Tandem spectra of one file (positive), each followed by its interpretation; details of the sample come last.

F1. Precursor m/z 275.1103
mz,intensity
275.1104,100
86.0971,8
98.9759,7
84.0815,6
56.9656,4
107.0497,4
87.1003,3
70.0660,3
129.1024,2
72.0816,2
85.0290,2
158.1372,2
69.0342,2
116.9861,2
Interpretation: Low-mass fragments fit 107.0497 C7H7O+, 86.0971 C5H12N+, 84.0815 C5H10N+. Often a marker: 86.0971 (leucine or isoleucine immonium), 84.0815 (lysine or pipecolate immonium); isomers are possible. Energy setting: 27.5.

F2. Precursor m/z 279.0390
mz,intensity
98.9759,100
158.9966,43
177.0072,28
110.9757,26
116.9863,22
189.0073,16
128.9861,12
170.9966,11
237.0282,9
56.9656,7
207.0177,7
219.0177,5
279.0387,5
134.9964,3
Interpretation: Reads as calcium adduct ion (CaC8H15O8+). Estimated probability 0.93. Energy setting: 27.5.

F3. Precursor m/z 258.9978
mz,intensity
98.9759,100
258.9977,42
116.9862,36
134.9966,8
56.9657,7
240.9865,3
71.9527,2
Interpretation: Likely inorganic or metal-containing ion. Estimated probability 0.80. Energy setting: 27.5.

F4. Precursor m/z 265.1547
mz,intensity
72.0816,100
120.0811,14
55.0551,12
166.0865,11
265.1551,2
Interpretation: Assigned ions: 166.0865 C9H12NO2+, 120.0811 C8H10N+, 72.0816 C4H10N+, 55.0551 C4H7+. Likely Valylphenylalanine, CC(C)C(N)C(=O)NC(Cc1ccccc1)C(=O)O or a close isomer (C14H20N2O3, [M+H]+). Likely class: Carboxylic acids and derivatives. Estimated probability 0.77. Energy setting: 27.5.
Possible structures for C14H20N2O3 [M+H]+ (probability): Valylphenylalanine, CC(C)C(N)C(=O)NC(Cc1ccccc1)C(=O)O, p=0.77 | other, p=0.23

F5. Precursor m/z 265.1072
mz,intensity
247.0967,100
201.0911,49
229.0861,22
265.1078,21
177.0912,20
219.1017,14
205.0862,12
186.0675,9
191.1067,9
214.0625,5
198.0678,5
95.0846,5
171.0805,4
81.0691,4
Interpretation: Best ion formula, uncertain: C14H17O5+. This spectrum alone may not be enough to confirm it. Estimated probability 0.59. Energy setting: 27.5.
Possible structures for C14H16O5 [M+H]+ (probability): COC(=O)C=CC=Cc1cc(OC)c(O)c(OC)c1, p=0.25 | [2,6-dimethoxy-4-[(E)-3-oxobut-1-enyl]phenyl] acetate, COc1cc(C=CC(C)=O)cc(OC)c1OC(C)=O, p=0.03 | other, p=0.72

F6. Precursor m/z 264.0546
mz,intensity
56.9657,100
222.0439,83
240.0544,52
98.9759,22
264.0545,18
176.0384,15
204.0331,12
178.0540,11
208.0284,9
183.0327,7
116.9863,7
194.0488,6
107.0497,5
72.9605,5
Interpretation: Reads as calcium adduct ion (CaC11H14NO4+). Estimated probability 0.88. Energy setting: 27.5.

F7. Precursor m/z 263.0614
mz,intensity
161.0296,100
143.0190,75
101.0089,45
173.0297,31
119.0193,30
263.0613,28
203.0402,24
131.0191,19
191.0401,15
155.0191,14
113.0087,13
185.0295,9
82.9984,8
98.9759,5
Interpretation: Neutral losses: C2H4O2 to 203.0402, C5H8O4 to 131.0191, C6H10O5 to 101.0089. Energy setting: 27.5.

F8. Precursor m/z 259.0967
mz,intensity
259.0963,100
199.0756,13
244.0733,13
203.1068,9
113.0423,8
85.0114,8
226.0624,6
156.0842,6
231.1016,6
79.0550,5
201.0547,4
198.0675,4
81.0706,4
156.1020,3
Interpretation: Assigned ions: 203.1068 C13H15O2+, 199.0756 C13H11O2+. Ion C15H15O4+, likely [M+H]+ of C15H14O4; structure open. Estimated probability 0.84. Energy setting: 27.5.

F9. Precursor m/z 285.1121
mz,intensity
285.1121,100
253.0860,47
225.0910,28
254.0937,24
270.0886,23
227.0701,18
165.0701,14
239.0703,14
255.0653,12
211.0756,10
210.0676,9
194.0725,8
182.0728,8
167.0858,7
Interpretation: Tentatively Isobatatasin I, COc1cc(OC)c2c(ccc3cc(O)c(OC)cc32)c1 or a related isomer (C17H16O4, [M+H]+). Estimated probability 0.51. Energy setting: 27.5.
Possible structures for C17H16O4 [M+H]+ (probability): Batatasin I, COc1cc(OC)c2c(ccc3cc(OC)c(O)cc32)c1, p=0.30 | Isobatatasin I, COc1cc(OC)c2c(ccc3cc(O)c(OC)cc32)c1, p=0.09 | 3,6,8-trimethoxyphenanthren-1-ol, COc1cc(O)c2ccc3c(OC)cc(OC)cc3c2c1, p=0.05 | other, p=0.56

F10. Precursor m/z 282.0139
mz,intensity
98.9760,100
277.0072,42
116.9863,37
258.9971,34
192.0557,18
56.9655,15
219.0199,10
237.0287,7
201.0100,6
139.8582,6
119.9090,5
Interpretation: Reads as calcium adduct ion (CaC6H12NO9+). Estimated probability 0.74. Energy setting: 27.5.

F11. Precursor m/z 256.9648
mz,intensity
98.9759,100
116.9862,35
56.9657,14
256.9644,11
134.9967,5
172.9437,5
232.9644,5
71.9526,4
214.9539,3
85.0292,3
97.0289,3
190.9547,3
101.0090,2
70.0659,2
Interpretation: Likely inorganic or metal-containing ion. Estimated probability 0.80. Energy setting: 27.5.

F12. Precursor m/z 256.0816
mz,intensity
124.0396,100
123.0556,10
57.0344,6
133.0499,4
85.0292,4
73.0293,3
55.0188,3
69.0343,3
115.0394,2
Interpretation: Peaks explained: 133.0499 C5H9O4+, 124.0396 C6H6NO2+, 57.0344 C3H5O+. Likely ribosylnicotinic acid, O=C([O-])c1ccc[n+](C2OC(CO)C(O)C2O)c1 (C11H14NO6, [M]+). Likely class: Organooxygen compounds. Estimated probability 0.82. Energy setting: 27.5.
Possible structures for C11H13NO6 [M]+ (probability): ribosylnicotinic acid, O=C([O-])c1ccc[n+](C2OC(CO)C(O)C2O)c1, p=0.82 | other, p=0.18

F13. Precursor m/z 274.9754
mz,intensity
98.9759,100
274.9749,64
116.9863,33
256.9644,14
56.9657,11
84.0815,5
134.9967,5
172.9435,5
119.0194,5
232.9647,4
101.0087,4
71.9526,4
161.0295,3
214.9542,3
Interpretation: Likely inorganic or metal-containing ion. Estimated probability 0.80. Energy setting: 27.5.

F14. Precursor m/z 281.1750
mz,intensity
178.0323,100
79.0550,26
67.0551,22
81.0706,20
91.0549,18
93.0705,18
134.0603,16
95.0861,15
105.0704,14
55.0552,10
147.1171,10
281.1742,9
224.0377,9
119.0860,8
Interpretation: Ion formula C16H25O4+; adduct and structure open. Estimated probability 1.00. Energy setting: 27.5.

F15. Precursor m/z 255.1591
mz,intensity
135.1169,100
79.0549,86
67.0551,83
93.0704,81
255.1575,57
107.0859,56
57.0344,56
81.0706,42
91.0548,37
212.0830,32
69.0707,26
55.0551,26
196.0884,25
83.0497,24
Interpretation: Assigned ions: 135.1169 C10H15+, 107.0859 C8H11+, 93.0704 C7H9+, 79.0549 C6H7+, 67.0551 C5H7+, 57.0344 C3H5O+. Ion C14H23O4+, likely [M+H]+ of C14H22O4; structure open. Estimated probability 0.70. Energy setting: 27.5.

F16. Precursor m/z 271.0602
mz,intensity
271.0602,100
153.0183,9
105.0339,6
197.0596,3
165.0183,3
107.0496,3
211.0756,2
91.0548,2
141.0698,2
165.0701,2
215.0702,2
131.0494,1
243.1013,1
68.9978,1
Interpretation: Neutral losses: C2H2O3 to 197.0596. Low-mass fragments fit 165.0183 C8H5O4+, 107.0496 C7H7O+, 91.0548 C7H7+. Often a marker: 91.0548 (benzyl or tropylium); isomers are possible. Energy setting: 27.5.

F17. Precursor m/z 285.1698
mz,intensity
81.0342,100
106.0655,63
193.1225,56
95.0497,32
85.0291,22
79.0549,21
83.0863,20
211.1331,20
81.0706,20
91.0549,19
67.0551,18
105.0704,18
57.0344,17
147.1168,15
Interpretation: Assigned ions: 193.1225 C12H17O2+, 81.0342 C5H5O+. Ion C15H25O5+, likely [M+H]+ of C15H24O5; structure open. Likely class: Fatty Acyls. Estimated probability 0.71. Energy setting: 27.5.
Possible structures for C15H24O5 [M+H]+ (probability): O=C(CCCCCCCc1ccco1)OCC(O)CO (in silico), p=0.11 | CCC=CCC1C(=O)CCC1CC(=O)OCC(O)CO, p=0.10 | other, p=0.79

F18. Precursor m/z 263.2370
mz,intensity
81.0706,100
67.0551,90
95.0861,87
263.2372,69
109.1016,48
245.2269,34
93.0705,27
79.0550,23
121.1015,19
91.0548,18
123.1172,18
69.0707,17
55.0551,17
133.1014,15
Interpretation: Ion formula C18H31O+; adduct and structure open. Likely class: Fatty Acyls. Estimated probability 1.00. Energy setting: 27.5.

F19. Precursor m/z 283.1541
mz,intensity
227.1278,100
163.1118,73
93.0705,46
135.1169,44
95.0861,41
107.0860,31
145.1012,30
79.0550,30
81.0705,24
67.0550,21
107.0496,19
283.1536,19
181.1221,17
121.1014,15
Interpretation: Ion C15H23O5+, likely [M+H]+ of C15H22O5; structure open. Estimated probability 0.81. Energy setting: 27.5.

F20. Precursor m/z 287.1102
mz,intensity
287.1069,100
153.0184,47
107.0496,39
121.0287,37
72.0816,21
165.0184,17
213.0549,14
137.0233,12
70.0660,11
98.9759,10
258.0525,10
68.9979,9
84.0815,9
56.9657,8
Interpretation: Low-mass fragments fit 107.0496 C7H7O+, 84.0815 C5H10N+. Often a marker: 84.0815 (lysine or pipecolate immonium); isomers are possible. Energy setting: 27.5.

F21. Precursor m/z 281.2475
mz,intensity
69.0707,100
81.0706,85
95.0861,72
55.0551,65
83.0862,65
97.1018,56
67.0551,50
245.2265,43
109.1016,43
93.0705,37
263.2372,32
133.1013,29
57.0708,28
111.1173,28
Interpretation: Main product ions: 95.0861 C7H11+, 81.0706 C6H9+, 69.0707 C5H9+, 55.0551 C4H7+. Ion formula C18H33O2+; adduct and structure open. Likely class: Fatty Acyls. Estimated probability 1.00. Energy setting: 27.5.

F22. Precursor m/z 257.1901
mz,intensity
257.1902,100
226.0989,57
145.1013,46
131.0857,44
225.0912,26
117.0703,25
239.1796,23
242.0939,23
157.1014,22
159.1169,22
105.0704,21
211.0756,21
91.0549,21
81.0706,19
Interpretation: Fragments: 145.1013 C11H13+, 131.0857 C10H11+, 117.0703 C9H9+. Ion formula C18H25O+; adduct and structure open. Estimated probability 1.00. Energy setting: 27.5.

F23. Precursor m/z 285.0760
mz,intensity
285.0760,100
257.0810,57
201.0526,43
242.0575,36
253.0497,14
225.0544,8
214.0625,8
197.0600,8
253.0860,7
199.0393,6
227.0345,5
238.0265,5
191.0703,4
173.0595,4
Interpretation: Ion C16H13O5+, likely [M+H]+ of C16H12O5; structure open. Estimated probability 0.85. Energy setting: 27.5.

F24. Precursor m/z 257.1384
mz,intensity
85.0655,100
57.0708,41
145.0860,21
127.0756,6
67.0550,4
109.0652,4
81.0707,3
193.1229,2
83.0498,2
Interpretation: Main product ions: 145.0860 C7H13O3+, 127.0756 C7H11O2+, 85.0655 C5H9O+, 57.0708 C4H9+. Ion C13H21O5+, likely [M+H]+ of C13H20O5; structure open. Estimated probability 0.77. Energy setting: 27.5.

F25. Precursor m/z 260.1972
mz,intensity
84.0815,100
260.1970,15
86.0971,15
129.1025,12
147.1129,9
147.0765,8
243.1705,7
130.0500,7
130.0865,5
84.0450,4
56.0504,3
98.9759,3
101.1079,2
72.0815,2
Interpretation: Tentatively H-Lys-Leu-OH, CC(C)CC(NC(=O)C(N)CCCCN)C(=O)O or a related isomer (C12H25N3O3, [M+H]+). Likely class: Carboxylic acids and derivatives. Estimated probability 0.56. Energy setting: 27.5.
Possible structures for C12H25N3O3 [M+H]+ (probability): H-Lys-Leu-OH, CC(C)CC(NC(=O)C(N)CCCCN)C(=O)O, p=0.56 | Lysyl-Isoleucine, CCC(C)C(NC(=O)C(N)CCCCN)C(=O)O, p=0.04 | other, p=0.40

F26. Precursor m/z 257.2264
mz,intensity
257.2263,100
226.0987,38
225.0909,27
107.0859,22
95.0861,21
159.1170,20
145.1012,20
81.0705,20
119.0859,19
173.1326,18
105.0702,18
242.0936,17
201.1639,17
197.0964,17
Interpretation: Ion formula C19H29+; adduct and structure open. Estimated probability 1.00. Energy setting: 27.5.

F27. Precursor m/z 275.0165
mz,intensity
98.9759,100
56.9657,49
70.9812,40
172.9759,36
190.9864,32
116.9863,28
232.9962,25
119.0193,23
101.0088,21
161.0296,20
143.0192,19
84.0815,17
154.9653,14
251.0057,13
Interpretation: Reads as calcium adduct ion (CaC4H13NO10+). Estimated probability 0.59. Energy setting: 27.5.

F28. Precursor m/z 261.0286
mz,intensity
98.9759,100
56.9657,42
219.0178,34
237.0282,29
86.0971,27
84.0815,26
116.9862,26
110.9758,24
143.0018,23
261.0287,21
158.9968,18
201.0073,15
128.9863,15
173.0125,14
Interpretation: Reads as calcium adduct ion (CaC8H13O7+). Estimated probability 0.66. Energy setting: 27.5.

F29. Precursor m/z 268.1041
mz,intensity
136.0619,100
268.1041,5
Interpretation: Likely Adenosine, Nc1ncnc2c1ncn2C1OC(CO)C(O)C1O (C10H13N5O4, [M+H]+). Estimated probability 0.84. Energy setting: 27.5.
Possible structures for C10H13N5O4 [M+H]+ (probability): Adenosine, Nc1ncnc2c1ncn2C1OC(CO)C(O)C1O, p=0.84 | other, p=0.16

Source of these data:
Study organism: Bletilla striata
Acquired on: Q Exactive
Data set: Reference metabolome of Bletilla striata, several tissues, redundant spectra removed
